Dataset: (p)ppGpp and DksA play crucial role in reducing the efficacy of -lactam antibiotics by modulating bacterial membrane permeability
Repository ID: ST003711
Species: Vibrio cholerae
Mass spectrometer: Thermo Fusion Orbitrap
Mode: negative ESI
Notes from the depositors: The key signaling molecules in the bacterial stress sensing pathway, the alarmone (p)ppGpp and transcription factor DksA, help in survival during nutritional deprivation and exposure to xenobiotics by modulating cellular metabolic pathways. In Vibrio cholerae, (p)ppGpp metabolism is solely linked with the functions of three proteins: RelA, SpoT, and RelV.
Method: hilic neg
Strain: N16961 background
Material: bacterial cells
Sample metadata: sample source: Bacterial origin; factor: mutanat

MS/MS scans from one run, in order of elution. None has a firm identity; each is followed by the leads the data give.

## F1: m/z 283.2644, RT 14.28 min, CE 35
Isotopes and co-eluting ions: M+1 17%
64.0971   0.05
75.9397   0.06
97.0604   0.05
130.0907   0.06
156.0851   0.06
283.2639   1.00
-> Best ion formula, uncertain: C18H35O2-.

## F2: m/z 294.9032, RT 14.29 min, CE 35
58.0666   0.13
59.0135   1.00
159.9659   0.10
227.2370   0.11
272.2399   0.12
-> Likely salt cluster ion: C4H6O8ClK2-. A better scan would help confirm this. Estimated probability 0.93.

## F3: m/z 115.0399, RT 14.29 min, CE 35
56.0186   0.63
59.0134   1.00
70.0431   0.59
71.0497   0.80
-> Best ion formula, uncertain: C5H7O3-. Estimated probability 0.89. The spectrum may be mixed.
Ranked candidates for C5H8O3 [M-H]-: 5-oxopentanoate, O=CCCCC(=O)O 0.25; 2-(1-hydroxycyclopropyl)acetic acid, O=C(O)CC1(O)CC1 0.04; other 0.71
Fragment ions: 59.0134 C2H3O2- loss of C3H4O; 71.0497 C4H7O- loss of CO2

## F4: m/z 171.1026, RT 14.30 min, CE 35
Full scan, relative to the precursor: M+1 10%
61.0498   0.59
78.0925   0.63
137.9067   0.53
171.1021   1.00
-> Best ion formula, uncertain: C9H15O3-. Much of the strong signal is not assigned to this ion.

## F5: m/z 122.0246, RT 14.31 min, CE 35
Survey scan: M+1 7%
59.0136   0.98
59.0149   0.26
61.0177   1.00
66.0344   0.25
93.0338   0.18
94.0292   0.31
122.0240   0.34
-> The ion is C6H4NO2-. A better scan would help confirm this.

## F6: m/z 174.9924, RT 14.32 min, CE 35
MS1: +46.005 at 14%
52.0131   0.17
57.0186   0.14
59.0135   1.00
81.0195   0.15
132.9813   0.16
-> Losses from the precursor: C2H2O to 132.9813. No formula scored well. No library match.

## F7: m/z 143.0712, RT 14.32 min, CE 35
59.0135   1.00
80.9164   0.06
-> Ion C7H11O3-, likely [M-H]- of C7H12O3; structure open. Estimated probability 0.77. The spectrum may be mixed.
Fragment ions: 59.0135 C2H3O2- loss of C5H8O

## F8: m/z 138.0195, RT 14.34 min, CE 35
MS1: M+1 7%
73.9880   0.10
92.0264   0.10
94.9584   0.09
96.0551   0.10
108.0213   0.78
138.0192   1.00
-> Ion C6H4NO3-, likely [M-H]- of C6H5NO3; structure open.

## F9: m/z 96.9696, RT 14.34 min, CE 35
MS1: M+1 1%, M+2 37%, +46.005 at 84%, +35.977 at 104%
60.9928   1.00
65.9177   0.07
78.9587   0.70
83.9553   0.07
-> Best ion formula, uncertain: CH2ClO3-. A better scan would help confirm this. Estimated probability 0.83.
Ranked candidates: chloromethanetriol, OC(O)(O)Cl as [M-H]- 0.19; Carbonic acid, O=C(O)O as [M+Cl]- 0.04; other 0.77
Fragment ions: 60.9928 CHO3- loss of HCl; 78.9587 CClO2- loss of H2O

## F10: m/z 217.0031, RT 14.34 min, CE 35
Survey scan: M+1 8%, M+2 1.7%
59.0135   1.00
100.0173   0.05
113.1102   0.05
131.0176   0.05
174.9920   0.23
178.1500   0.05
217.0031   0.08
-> Losses from the precursor: C2H2O to 174.9920. Formula candidates: C4H11O6P2- 0.11. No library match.

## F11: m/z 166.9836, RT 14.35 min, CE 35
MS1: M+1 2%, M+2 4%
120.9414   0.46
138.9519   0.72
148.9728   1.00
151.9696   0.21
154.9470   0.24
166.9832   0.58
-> Reads as inorganic or metal-containing ion. Estimated probability 0.80.

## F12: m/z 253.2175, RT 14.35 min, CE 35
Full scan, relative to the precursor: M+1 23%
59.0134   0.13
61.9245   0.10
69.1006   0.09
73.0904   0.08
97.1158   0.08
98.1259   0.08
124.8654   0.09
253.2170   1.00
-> Best ion formula, uncertain: C16H29O2-.

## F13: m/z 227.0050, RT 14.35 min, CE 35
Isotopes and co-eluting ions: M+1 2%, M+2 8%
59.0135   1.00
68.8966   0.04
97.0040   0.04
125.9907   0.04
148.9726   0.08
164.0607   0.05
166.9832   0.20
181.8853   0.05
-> Losses from the precursor: C2H4O2 to 166.9832. Formula candidates: C8H8N2O2PS- 0.23; C6H11O5S2- 0.11. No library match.

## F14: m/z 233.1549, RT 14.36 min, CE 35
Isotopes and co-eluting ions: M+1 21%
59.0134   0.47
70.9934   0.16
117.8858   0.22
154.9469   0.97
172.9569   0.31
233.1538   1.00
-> Best ion formula, uncertain: C15H21O2-. A better scan would help confirm this. Much of the strong signal is not assigned to this ion.

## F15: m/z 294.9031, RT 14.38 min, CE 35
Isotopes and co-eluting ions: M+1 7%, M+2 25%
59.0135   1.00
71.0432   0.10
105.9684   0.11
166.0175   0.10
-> Likely salt cluster ion: C4H6O8ClK2-. A better scan would help confirm this. Estimated probability 0.93.

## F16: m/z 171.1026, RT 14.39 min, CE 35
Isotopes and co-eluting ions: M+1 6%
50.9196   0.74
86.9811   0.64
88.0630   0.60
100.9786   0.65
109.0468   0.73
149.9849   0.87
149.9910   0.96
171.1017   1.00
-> Best ion formula, uncertain: C9H15O3-. A better scan would help confirm this. Much of the strong signal is not assigned to this ion.

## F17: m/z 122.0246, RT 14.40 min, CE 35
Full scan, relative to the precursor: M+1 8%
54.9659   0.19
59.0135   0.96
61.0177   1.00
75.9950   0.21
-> The ion is C6H4NO2-. A better scan would help confirm this.

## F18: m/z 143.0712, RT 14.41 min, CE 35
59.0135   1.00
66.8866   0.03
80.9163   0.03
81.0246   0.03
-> Ion C7H11O3-, likely [M-H]- of C7H12O3; structure open. Estimated probability 0.80. The spectrum may be mixed.
Fragment ions: 59.0135 C2H3O2- loss of C5H8O

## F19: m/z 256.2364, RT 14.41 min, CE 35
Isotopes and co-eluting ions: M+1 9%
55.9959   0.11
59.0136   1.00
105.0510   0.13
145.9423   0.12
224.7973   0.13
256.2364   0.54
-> Ion C16H31O2-, likely [M-H]- of C16H32O2; structure open. What was isolated is the M+1 isotope of that ion. Estimated probability 0.88.

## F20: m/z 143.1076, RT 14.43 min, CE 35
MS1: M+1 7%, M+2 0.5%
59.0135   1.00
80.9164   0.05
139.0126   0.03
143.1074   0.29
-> Ion C8H15O2-, likely [M-H]- of C8H16O2; structure open. Estimated probability 0.73.
Ranked candidates for C8H16O2 [M-H]-: Hexyl acetate, CCCCCCOC(C)=O 0.25; other 0.75
Fragment ions: 59.0135 C2H3O2- loss of C6H12; 143.1074 C8H15O2- precursor

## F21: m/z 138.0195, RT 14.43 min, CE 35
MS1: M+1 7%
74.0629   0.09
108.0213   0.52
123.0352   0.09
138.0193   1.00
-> Ion C6H4NO3-, likely [M-H]- of C6H5NO3; structure open.

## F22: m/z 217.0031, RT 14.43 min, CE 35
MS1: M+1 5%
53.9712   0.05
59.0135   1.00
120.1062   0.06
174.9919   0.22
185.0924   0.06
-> Losses from the precursor: C2H2O to 174.9919. No formula scored well. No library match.

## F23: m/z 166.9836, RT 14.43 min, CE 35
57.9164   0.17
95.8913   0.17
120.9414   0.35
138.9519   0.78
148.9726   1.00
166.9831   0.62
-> Reads as inorganic or metal-containing ion. Estimated probability 0.65.

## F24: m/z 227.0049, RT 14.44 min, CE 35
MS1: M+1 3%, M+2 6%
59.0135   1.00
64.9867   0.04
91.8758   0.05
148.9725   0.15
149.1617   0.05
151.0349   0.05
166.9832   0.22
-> Losses from the precursor: C2H4O2 to 166.9832. No formula scored well. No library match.

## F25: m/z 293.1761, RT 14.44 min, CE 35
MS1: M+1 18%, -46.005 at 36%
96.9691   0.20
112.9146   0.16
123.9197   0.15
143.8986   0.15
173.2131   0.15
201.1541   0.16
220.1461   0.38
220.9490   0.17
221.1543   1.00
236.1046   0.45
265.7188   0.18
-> The ion is C17H25O4-. A better scan would help confirm this. Estimated probability 0.98.
Fragment ions: 220.1461 C14H20O2-•; 221.1543 C14H21O2- loss of C3H4O2; 236.1046 C13H16O4-•

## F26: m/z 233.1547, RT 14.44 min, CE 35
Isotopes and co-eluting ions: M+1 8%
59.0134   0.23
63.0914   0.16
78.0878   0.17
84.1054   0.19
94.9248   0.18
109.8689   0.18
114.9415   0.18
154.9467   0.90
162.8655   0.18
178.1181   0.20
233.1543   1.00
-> The ion is C15H21O2-. A better scan would help confirm this. Much of the strong signal is not assigned to this ion.

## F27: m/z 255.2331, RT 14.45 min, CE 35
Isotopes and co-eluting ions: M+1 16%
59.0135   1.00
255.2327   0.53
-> Ion C16H31O2-, likely [M-H]- of C16H32O2; structure open. Estimated probability 0.73.
Ranked candidates for C16H32O2 [M-H]-: Tetradecyl acetate, CCCCCCCCCCCCCCOC(C)=O 0.25; tetradecan-2-yl acetate, CCCCCCCCCCCCC(C)OC(C)=O 0.04; tetradecan-7-yl acetate, CCCCCCCC(CCCCCC)OC(C)=O 0.03; other 0.68
Fragment ions: 59.0135 C2H3O2-; 255.2327 C16H31O2- precursor

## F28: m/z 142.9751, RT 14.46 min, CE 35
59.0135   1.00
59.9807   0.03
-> Best ion formula, uncertain: C2H4ClO5-. This ion alone may not settle the call. Estimated probability 0.70. The spectrum may be mixed.

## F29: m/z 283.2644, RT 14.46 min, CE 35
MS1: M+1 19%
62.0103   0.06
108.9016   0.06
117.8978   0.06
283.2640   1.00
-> Best ion formula, uncertain: C18H35O2-.
